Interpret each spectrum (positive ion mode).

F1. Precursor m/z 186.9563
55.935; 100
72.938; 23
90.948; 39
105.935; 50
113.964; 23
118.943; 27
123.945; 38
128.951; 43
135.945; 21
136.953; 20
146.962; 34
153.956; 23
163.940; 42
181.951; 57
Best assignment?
Likely inorganic or metal-containing ion. Estimated probability 0.80. tR 0.3 min.

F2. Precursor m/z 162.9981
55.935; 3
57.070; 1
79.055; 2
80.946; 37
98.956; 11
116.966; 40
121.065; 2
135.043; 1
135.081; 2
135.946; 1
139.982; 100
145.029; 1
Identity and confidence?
Likely inorganic or metal-containing ion. Estimated probability 0.80. tR 0.3 min.

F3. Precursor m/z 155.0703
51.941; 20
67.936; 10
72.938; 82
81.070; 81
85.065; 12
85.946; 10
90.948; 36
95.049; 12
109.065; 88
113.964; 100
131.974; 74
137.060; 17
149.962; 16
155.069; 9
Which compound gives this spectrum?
The ion is C8H11O3+. This scan alone may not settle the call. Much of the strong signal is not assigned to this ion. tR 0.4 min.

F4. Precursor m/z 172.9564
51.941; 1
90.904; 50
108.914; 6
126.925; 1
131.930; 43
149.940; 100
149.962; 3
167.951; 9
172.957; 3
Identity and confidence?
Likely inorganic or metal-containing ion. Estimated probability 0.80. tR 0.4 min.

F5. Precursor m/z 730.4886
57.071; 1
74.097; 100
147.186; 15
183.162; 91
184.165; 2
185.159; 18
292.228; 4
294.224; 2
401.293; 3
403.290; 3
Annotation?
Small ions: 74.097 C4H12N+. Formula candidates: C42H68NO9+, score 0.48. tR 0.4 min.

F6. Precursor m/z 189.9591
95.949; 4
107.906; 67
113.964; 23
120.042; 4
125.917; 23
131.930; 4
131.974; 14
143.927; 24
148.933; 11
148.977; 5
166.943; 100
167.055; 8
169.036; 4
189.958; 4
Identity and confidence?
Likely inorganic or metal-containing ion. Estimated probability 0.80. tR 0.5 min.

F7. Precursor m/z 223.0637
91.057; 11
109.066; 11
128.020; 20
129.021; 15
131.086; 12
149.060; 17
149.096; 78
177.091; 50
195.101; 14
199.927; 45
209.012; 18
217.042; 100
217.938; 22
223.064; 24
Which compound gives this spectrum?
Small ions: 131.086 C10H11+. tR 0.5 min.

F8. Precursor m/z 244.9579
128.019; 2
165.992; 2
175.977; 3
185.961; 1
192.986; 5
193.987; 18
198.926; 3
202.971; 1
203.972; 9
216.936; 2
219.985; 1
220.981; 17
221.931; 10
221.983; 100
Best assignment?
Likely inorganic or metal-containing ion. Estimated probability 0.80. tR 0.5 min.

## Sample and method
Source given for the study: environmental samples
MS platform: Q Exactive
Material: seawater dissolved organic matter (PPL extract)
Setting: CTD cast seawater
Method: LC-MS/MS positive mode, Q Exactive
Study: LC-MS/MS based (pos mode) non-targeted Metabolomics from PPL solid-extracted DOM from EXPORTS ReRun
Keywords: dom, EXPORTS, Marine Metabolomics
Repository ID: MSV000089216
